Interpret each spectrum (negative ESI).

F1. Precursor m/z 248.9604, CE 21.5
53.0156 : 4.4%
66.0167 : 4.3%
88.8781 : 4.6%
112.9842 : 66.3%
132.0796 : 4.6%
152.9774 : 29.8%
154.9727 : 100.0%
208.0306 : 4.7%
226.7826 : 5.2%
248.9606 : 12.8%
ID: Likely inorganic or metal-containing ion. Estimated probability 0.80. tR 396 s.

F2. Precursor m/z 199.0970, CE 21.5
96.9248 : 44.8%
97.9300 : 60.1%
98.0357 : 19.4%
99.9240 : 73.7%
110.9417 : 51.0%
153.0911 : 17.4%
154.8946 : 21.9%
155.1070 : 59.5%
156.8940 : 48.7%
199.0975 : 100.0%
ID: Neutral losses: CO2 to 155.1070. The spectrum may be mixed. tR 403 s.

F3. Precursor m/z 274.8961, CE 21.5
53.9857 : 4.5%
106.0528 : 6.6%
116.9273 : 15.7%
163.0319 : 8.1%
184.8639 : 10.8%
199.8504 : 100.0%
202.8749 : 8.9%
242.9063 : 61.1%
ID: Likely inorganic or metal-containing ion. Estimated probability 0.80. tR 409 s.

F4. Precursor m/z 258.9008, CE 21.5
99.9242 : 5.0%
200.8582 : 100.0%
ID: Likely inorganic or metal-containing ion. A better scan would help confirm this. Estimated probability 0.78. tR 407 s.

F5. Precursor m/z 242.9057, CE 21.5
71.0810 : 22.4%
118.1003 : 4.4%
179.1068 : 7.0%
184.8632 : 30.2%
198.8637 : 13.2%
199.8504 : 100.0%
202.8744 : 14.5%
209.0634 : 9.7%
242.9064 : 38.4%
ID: Likely inorganic or metal-containing ion. Estimated probability 0.80. tR 402 s.

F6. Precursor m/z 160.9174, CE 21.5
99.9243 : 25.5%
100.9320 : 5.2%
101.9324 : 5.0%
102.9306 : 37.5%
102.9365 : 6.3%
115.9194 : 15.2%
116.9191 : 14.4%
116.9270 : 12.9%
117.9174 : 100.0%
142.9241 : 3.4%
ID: Likely inorganic or metal-containing ion. Estimated probability 0.80. The spectrum may be mixed. tR 407 s.

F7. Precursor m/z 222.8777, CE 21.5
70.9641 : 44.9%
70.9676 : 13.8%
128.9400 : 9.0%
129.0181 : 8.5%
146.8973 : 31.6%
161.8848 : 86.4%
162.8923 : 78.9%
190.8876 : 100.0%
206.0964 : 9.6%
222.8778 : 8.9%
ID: Likely inorganic or metal-containing ion. Estimated probability 0.80. tR 409 s.

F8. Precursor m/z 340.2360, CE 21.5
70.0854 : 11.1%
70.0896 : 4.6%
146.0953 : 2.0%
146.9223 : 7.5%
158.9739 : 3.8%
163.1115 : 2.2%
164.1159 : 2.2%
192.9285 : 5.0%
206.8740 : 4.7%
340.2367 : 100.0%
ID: Best ion formula, uncertain: C23H31O2-. What was isolated is the M+1 isotope of that ion. The spectrum may be mixed. tR 404 s.

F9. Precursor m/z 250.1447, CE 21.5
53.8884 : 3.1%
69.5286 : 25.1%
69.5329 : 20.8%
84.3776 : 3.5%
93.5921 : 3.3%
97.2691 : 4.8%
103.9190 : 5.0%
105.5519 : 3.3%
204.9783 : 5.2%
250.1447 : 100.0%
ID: Likely inorganic or metal-containing ion. A better scan would help confirm this. Estimated probability 0.78. tR 393 s.

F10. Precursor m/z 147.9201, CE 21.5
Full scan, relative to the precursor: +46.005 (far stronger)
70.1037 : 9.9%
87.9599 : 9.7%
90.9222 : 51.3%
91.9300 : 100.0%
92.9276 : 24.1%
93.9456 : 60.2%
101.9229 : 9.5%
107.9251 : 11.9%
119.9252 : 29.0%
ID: Likely inorganic or metal-containing ion. Estimated probability 0.80. tR 394 s.

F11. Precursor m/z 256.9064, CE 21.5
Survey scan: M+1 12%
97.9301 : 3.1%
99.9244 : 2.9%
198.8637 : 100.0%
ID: Likely inorganic or metal-containing ion. A better scan would help confirm this. Estimated probability 0.78. tR 408 s.

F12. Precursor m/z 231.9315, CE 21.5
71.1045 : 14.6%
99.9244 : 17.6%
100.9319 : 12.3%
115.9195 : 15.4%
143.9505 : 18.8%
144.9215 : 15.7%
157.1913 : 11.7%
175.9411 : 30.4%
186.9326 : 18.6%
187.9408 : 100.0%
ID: Likely inorganic or metal-containing ion. Estimated probability 0.80. The spectrum may be mixed. tR 397 s.

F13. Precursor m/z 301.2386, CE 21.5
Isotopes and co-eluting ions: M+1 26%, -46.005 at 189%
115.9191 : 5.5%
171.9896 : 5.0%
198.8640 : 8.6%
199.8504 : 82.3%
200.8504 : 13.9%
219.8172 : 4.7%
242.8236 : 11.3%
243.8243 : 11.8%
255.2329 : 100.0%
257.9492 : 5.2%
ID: Ion formula C17H33O4-; adduct and structure open. tR 409 s.

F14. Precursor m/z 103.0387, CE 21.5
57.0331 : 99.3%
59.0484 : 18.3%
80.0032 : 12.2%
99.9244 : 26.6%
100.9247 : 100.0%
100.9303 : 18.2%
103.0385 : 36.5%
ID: Neutral losses: CH2O2 to 57.0331. The spectrum may be mixed. tR 404 s.

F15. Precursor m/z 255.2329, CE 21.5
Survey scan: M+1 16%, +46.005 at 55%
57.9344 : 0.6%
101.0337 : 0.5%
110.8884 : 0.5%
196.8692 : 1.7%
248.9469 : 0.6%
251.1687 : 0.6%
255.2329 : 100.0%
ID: Best ion formula, uncertain: C16H31O2-. A better scan would help confirm this. tR 407 s.

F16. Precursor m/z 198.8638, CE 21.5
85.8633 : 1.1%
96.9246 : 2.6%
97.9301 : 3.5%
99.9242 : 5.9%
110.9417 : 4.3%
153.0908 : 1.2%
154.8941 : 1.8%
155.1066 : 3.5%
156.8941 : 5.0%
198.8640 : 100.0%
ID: Likely inorganic or metal-containing ion. Estimated probability 0.80. tR 406 s.

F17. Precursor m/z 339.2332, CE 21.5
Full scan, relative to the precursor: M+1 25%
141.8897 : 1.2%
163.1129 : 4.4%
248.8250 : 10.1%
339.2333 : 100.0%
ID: Best ion formula, uncertain: C23H31O2-. tR 393 s.

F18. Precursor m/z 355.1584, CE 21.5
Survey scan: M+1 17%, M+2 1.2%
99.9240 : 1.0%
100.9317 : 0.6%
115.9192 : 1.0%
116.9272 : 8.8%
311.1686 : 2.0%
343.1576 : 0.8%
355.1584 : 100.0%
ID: Probably not a sample metabolite as such: iron adduct ion, FeC17H31O4-. Estimated probability 0.54. tR 405 s.

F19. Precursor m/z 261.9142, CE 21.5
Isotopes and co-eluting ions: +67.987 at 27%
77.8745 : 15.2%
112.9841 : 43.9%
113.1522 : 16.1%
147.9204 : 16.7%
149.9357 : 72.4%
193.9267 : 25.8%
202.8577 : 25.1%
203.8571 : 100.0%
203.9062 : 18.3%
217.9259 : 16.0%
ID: Likely inorganic or metal-containing ion. A better scan would help confirm this. Estimated probability 0.78. tR 403 s.

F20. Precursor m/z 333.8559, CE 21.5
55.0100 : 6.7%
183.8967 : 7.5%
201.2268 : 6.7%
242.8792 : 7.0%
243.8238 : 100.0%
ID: Likely inorganic or metal-containing ion. Estimated probability 0.65. tR 393 s.

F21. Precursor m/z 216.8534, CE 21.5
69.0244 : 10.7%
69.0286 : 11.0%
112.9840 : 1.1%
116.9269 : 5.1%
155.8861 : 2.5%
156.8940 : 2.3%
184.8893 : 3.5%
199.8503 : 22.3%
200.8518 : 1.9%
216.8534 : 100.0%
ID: Likely inorganic or metal-containing ion. Estimated probability 0.80. tR 405 s.

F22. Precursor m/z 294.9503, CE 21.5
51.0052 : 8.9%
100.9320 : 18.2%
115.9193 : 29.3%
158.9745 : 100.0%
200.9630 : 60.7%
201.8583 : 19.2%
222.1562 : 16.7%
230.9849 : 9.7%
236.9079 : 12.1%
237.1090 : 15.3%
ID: Likely inorganic or metal-containing ion. Estimated probability 0.80. tR 409 s.

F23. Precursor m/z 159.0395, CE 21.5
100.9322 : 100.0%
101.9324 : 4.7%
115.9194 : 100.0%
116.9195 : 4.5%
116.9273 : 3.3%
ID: Likely inorganic or metal-containing ion. Estimated probability 0.80. The spectrum may be mixed. tR 397 s.

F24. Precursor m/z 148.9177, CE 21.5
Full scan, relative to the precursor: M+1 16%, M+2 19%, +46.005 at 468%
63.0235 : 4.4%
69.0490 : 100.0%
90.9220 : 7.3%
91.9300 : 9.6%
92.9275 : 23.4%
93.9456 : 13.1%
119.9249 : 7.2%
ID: Likely inorganic or metal-containing ion. A better scan would help confirm this. Estimated probability 0.78. tR 407 s.

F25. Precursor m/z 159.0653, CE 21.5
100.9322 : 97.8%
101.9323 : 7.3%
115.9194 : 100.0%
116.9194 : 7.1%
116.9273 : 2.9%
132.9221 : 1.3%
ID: Likely inorganic or metal-containing ion. Estimated probability 0.80. The spectrum may be mixed. tR 405 s.

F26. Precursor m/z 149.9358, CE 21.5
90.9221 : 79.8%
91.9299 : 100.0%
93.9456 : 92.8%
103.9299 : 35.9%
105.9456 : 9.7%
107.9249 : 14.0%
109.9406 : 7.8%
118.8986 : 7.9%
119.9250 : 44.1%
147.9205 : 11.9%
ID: Likely inorganic or metal-containing ion. Estimated probability 0.80. tR 408 s.

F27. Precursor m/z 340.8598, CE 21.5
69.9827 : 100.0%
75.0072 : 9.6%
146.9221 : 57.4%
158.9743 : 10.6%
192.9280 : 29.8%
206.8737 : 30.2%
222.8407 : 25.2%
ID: Likely inorganic or metal-containing ion. Estimated probability 0.80. tR 393 s.

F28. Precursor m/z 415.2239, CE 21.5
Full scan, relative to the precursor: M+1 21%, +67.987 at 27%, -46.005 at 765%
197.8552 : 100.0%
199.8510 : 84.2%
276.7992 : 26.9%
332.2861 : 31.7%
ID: Best ion formula, uncertain: C23H31N2O5-. This ion alone may not settle the call. Some main peaks are unassigned, so the spectrum may be mixed. tR 401 s.

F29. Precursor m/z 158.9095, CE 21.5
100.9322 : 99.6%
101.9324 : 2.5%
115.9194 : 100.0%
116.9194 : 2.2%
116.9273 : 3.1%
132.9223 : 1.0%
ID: Likely inorganic or metal-containing ion. Estimated probability 0.80. The spectrum may be mixed. tR 407 s.

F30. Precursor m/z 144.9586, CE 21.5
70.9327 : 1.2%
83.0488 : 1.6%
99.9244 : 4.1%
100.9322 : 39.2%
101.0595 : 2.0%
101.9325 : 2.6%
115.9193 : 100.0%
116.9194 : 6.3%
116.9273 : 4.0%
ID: Likely inorganic or metal-containing ion. Estimated probability 0.80. The spectrum may be mixed. tR 399 s.

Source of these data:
Source: Solanum lycopersicum
Mass spectrometer: Thermo Q Exactive Plus Orbitrap
Treatment: hypoxia (48 h waterlogging)
Strain: Moneymaker
Material: roots
Method: C30 reversed phase, negative mode
Extract: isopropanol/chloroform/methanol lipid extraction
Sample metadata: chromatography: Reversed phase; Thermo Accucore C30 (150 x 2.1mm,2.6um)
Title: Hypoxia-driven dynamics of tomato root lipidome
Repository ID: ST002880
